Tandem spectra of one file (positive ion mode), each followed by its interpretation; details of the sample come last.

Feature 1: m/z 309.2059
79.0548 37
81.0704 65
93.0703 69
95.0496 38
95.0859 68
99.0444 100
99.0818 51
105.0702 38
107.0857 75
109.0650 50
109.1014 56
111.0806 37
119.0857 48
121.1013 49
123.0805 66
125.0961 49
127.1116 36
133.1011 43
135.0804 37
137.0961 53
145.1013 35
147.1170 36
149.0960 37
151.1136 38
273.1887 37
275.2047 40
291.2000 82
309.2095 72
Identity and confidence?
Small ions: 147.1170 C11H15+, 145.1013 C11H13+, 133.1011 C10H13+, 121.1013 C9H13+, 119.0857 C9H11+, 111.0806 C7H11O+, 109.1014 C8H13+, 109.0650 C7H9O+, 107.0857 C8H11+, 105.0702 C8H9+, 99.0444 C5H7O2+, 95.0859 C7H11+, 95.0496 C6H7O+, 93.0703 C7H9+, 81.0704 C6H9+, 79.0548 C6H7+. Formula: undetermined. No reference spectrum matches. tR 4.0 min.

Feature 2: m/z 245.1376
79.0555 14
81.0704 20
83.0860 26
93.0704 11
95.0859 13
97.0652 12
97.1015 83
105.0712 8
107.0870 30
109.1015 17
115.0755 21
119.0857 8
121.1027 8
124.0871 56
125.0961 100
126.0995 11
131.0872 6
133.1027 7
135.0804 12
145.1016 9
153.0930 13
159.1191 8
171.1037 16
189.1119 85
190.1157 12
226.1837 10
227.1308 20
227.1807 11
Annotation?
Neutral losses: C6H10O5 to 83.0860. Ranked ion formulas (unconfirmed): C12H21O5+, score 0.76. Top candidate: [M+H]+ of C12H20O5. If C12H21O5+: fragments: 189.1119 C9H17O4+, 145.1016 C11H13+, 135.0804 C9H11O+, 119.0857 C9H11+, 115.0755 C6H11O2+, 109.1015 C8H13+, 97.1015 C7H13+, 97.0652 C6H9O+, 95.0859 C7H11+, 93.0704 C7H9+, 83.0860 C6H11+, 81.0704 C6H9+. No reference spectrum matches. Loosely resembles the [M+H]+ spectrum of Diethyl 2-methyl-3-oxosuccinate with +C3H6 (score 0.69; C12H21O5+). tR 4.1 min.

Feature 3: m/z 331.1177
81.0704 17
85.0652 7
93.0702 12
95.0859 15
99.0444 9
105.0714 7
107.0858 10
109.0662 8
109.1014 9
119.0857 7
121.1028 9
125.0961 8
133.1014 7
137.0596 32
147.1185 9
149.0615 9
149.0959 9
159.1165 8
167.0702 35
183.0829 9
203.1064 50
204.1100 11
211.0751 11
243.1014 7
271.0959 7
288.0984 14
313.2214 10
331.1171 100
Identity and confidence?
The ion is C18H19O6+. A better scan would help confirm this. tR 4.0 min.
Annotated peaks: 331.1171 C18H19O6+ (precursor); 288.0984 C16H16O5+•; 271.0959 C16H15O4+ (C2H4O2 lost); 243.1014 C15H15O3+ (C3H4O3 lost); 211.0751 C14H11O2+; 203.1064 C13H15O2+; 167.0702 C9H11O3+; 159.1165 C12H15+; 149.0959 C10H13O+; 137.0596 C8H9O2+; 133.1014 C10H13+; 119.0857 C9H11+; 109.1014 C8H13+; 107.0858 C8H11+; 99.0444 C5H7O2+; 95.0859 C7H11+; 93.0702 C7H9+; 85.0652 C5H9O+; 81.0704 C6H9+

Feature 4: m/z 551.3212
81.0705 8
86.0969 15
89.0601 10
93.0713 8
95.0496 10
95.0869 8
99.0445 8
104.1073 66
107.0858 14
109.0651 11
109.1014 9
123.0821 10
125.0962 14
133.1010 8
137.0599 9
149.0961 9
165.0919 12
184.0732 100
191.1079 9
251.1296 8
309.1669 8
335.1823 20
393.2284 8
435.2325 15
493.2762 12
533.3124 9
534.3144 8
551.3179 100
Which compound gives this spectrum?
Small ions: 165.0919 C10H13O2+, 133.1010 C10H13+, 109.1014 C8H13+, 109.0651 C7H9O+, 107.0858 C8H11+, 104.1073 C5H14NO+, 99.0445 C5H7O2+, 95.0496 C6H7O+, 89.0601 C4H9O2+, 86.0969 C5H12N+, 81.0705 C6H9+. Commonly read as 104.1073 (choline), though other structures fit. Formula: undetermined. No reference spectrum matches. tR 4.0 min.

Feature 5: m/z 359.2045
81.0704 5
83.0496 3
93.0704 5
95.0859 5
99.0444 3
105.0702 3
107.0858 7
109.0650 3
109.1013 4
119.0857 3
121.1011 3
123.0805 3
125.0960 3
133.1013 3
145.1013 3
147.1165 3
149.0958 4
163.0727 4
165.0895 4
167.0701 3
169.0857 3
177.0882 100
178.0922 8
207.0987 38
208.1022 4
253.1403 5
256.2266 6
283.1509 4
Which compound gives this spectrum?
The ion is C18H31O7+. A better scan would help confirm this. Some main peaks are unassigned, so the spectrum may be mixed. tR 4.1 min.

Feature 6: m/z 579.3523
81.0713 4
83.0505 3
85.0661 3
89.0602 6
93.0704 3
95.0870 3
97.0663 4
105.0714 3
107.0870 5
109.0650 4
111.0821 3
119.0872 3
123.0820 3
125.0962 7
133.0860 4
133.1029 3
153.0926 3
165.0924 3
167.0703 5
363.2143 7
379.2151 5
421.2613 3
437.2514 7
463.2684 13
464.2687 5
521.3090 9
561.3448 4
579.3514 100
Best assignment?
Tentative composition C32H51O9+. tR 4.0 min.

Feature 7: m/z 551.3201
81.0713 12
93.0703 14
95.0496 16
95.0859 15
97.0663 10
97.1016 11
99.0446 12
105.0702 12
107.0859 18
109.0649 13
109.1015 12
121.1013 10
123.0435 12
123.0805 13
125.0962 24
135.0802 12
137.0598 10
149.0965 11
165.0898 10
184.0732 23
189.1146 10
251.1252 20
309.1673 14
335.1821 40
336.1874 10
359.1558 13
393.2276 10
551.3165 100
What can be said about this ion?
Small ions: 149.0965 C10H13O+, 121.1013 C9H13+, 109.1015 C8H13+, 109.0649 C7H9O+, 107.0859 C8H11+, 105.0702 C8H9+, 99.0446 C5H7O2+, 97.1016 C7H13+, 95.0859 C7H11+, 95.0496 C6H7O+, 93.0703 C7H9+. Formula: undetermined. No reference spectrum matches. tR 4.1 min.

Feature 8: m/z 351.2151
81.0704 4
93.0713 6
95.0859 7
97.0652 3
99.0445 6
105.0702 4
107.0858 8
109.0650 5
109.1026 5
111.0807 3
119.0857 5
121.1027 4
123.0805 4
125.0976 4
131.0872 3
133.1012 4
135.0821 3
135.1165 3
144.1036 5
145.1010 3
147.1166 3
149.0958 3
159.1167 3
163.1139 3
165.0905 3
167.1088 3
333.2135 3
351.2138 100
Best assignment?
Small ions: 159.1167 C12H15+, 147.1166 C11H15+, 145.1010 C11H13+, 135.1165 C10H15+, 133.1012 C10H13+, 119.0857 C9H11+, 111.0807 C7H11O+, 109.0650 C7H9O+, 107.0858 C8H11+, 105.0702 C8H9+, 99.0445 C5H7O2+, 97.0652 C6H9O+, 95.0859 C7H11+, 81.0704 C6H9+. Formula: undetermined. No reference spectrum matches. tR 4.1 min.

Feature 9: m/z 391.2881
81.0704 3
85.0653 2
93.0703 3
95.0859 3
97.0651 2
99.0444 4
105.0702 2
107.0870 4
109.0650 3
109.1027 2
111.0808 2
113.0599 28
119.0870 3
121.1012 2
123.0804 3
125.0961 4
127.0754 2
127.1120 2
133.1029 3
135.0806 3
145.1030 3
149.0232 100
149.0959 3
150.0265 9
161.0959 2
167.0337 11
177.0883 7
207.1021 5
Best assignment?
Small ions: 113.0599 C6H9O2+. Ranked ion formulas (unconfirmed): C21H43O4S+, score 0.12. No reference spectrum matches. tR 4.0 min.

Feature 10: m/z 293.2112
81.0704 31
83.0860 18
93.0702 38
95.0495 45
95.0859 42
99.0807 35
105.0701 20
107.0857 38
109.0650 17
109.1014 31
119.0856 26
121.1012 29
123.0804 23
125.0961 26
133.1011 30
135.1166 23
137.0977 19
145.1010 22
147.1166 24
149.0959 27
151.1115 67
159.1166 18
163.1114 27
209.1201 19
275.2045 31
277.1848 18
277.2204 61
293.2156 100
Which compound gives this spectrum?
Small ions: 159.1166 C12H15+, 147.1166 C11H15+, 145.1010 C11H13+, 135.1166 C10H15+, 133.1011 C10H13+, 121.1012 C9H13+, 119.0856 C9H11+, 109.1014 C8H13+, 109.0650 C7H9O+, 107.0857 C8H11+, 105.0701 C8H9+, 99.0807 C6H11O+, 95.0859 C7H11+, 95.0495 C6H7O+, 93.0702 C7H9+, 83.0860 C6H11+, 81.0704 C6H9+. Formula: undetermined. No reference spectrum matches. tR 4.1 min.

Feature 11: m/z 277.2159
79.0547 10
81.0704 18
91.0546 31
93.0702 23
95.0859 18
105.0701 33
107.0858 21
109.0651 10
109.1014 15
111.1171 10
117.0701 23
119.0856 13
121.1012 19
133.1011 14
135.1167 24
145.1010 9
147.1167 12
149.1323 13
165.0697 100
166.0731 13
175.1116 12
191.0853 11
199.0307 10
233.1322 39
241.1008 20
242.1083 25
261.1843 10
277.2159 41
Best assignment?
The ion is C18H29O2+. tR 4.1 min.
Annotated peaks: 277.2159 C18H29O2+ (precursor); 261.1843 C17H25O2+ (CH4 lost); 175.1116 C12H15O+; 149.1323 C11H17+; 147.1167 C11H15+; 145.1010 C11H13+; 135.1167 C10H15+; 133.1011 C10H13+; 121.1012 C9H13+; 119.0856 C9H11+; 117.0701 C9H9+; 111.1171 C8H15+; 109.1014 C8H13+; 109.0651 C7H9O+; 107.0858 C8H11+; 105.0701 C8H9+; 95.0859 C7H11+; 93.0702 C7H9+; 91.0546 C7H7+; 81.0704 C6H9+; 79.0547 C6H7+

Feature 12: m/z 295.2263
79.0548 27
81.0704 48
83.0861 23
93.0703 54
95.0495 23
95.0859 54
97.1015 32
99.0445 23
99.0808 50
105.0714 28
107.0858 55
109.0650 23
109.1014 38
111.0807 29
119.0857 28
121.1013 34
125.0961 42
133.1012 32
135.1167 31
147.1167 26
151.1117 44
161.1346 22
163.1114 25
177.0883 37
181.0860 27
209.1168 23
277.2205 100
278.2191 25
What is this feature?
The ion is C18H31O3+. tR 4.0 min.
Annotated peaks: 209.1168 C12H17O3+ (C6H14 lost); 181.0860 C10H13O3+; 163.1114 C11H15O+; 151.1117 C10H15O+; 147.1167 C11H15+; 135.1167 C10H15+; 133.1012 C10H13+; 121.1013 C9H13+; 119.0857 C9H11+; 111.0807 C7H11O+; 109.1014 C8H13+; 109.0650 C7H9O+; 107.0858 C8H11+; 99.0808 C6H11O+; 99.0445 C5H7O2+; 97.1015 C7H13+; 95.0859 C7H11+; 95.0495 C6H7O+; 93.0703 C7H9+; 83.0861 C6H11+; 81.0704 C6H9+; 79.0548 C6H7+

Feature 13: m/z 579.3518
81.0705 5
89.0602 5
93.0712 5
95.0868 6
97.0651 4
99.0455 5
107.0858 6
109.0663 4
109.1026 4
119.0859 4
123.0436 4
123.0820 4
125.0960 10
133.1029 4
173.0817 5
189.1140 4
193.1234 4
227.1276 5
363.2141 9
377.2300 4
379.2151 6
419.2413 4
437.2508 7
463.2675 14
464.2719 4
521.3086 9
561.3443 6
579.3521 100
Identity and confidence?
Tentative composition C32H51O9+. A better scan would help confirm this. tR 4.1 min.

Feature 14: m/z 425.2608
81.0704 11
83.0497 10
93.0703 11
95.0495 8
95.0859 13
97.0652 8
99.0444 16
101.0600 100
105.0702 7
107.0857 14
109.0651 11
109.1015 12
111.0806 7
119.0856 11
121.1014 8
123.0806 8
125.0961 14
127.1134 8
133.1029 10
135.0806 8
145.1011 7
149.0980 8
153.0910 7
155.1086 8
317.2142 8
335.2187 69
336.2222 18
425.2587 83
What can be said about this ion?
Small ions: 145.1011 C11H13+, 135.0806 C9H11O+, 121.1014 C9H13+, 119.0856 C9H11+, 111.0806 C7H11O+, 109.1015 C8H13+, 109.0651 C7H9O+, 107.0857 C8H11+, 105.0702 C8H9+, 101.0600 C5H9O2+, 99.0444 C5H7O2+, 97.0652 C6H9O+, 95.0859 C7H11+, 95.0495 C6H7O+, 93.0703 C7H9+, 83.0497 C5H7O+, 81.0704 C6H9+. Formula: undetermined. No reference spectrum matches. tR 4.1 min.

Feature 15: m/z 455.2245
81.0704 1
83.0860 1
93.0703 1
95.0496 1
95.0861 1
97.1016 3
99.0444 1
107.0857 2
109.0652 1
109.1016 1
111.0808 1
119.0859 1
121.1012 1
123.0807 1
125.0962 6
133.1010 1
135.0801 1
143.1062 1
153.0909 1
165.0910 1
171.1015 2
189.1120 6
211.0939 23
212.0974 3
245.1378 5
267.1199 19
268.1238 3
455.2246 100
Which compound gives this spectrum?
Tentative composition C21H36NaO9+. tR 4.0 min.
Annotated peaks: 455.2246 C21H36NaO9+ (precursor); 267.1199 C12H20NaO5+; 245.1378 C12H21O5+; 211.0939 C9H16NaO4+; 189.1120 C9H17O4+; 171.1015 C9H15O3+; 153.0909 C9H13O2+; 109.1016 C8H13+; 107.0857 C8H11+; 99.0444 C5H7O2+; 97.1016 C7H13+; 93.0703 C7H9+; 83.0860 C6H11+

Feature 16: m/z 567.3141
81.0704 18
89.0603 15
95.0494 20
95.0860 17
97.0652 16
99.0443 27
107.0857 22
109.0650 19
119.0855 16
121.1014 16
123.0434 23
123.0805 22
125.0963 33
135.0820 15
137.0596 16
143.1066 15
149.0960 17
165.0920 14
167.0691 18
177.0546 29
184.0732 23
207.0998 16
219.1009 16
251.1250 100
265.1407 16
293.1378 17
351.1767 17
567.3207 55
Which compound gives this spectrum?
Small ions: 121.1014 C9H13+, 119.0855 C9H11+, 109.0650 C7H9O+, 107.0857 C8H11+, 99.0443 C5H7O2+, 97.0652 C6H9O+, 95.0860 C7H11+, 95.0494 C6H7O+, 89.0603 C4H9O2+, 81.0704 C6H9+. Formula: undetermined. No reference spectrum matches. tR 4.1 min.

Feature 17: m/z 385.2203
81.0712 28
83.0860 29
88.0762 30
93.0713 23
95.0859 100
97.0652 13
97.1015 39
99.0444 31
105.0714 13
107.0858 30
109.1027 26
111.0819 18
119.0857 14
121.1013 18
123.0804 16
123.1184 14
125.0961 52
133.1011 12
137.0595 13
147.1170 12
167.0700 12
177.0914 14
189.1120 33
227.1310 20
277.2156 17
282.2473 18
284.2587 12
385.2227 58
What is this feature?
Tentative composition C20H33O7+. Another ion of the same compound would help confirm this. tR 4.0 min.
Annotated peaks: 385.2227 C20H33O7+ (precursor); 277.2156 C18H29O2+; 189.1120 C9H17O4+; 177.0914 C11H13O2+; 167.0700 C9H11O3+; 147.1170 C11H15+; 137.0595 C8H9O2+; 133.1011 C10H13+; 121.1013 C9H13+; 119.0857 C9H11+; 107.0858 C8H11+; 99.0444 C5H7O2+; 97.1015 C7H13+; 97.0652 C6H9O+; 95.0859 C7H11+; 83.0860 C6H11+

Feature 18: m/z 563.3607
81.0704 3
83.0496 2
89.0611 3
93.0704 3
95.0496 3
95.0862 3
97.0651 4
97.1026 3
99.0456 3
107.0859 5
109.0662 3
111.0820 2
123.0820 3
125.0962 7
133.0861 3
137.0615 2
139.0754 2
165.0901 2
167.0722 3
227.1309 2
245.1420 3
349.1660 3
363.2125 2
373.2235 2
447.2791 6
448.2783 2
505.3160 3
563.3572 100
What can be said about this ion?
Small ions: 133.0861 C6H13O3+, 107.0859 C8H11+, 97.0651 C6H9O+, 95.0862 C7H11+, 95.0496 C6H7O+, 93.0704 C7H9+, 83.0496 C5H7O+, 81.0704 C6H9+. Commonly read as 133.0861 (polyethylene glycol unit), though other structures fit. Formula: undetermined. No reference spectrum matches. tR 4.0 min.

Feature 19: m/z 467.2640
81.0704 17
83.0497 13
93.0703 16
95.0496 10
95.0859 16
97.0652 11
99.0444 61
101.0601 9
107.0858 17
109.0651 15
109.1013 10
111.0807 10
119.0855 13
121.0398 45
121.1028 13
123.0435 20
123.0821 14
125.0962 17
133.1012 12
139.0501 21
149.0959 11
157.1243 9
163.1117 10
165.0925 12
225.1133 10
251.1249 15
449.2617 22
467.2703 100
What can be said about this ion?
Small ions: 139.0501 C6H7N2O2+, 133.1012 C10H13+, 119.0855 C9H11+, 111.0807 C7H11O+, 109.1013 C8H13+, 109.0651 C7H9O+, 107.0858 C8H11+, 101.0601 C5H9O2+, 99.0444 C5H7O2+, 97.0652 C6H9O+, 95.0859 C7H11+, 95.0496 C6H7O+, 93.0703 C7H9+, 83.0497 C5H7O+, 81.0704 C6H9+. Formula: undetermined. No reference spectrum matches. tR 4.0 min.

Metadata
Listed for the study as a whole: Homo sapiens, environmental samples
Instrument: Orbitrap (Q-Exactive)
Study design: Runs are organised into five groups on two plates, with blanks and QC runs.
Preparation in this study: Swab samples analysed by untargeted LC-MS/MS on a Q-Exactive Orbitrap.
Material: swab
Accession: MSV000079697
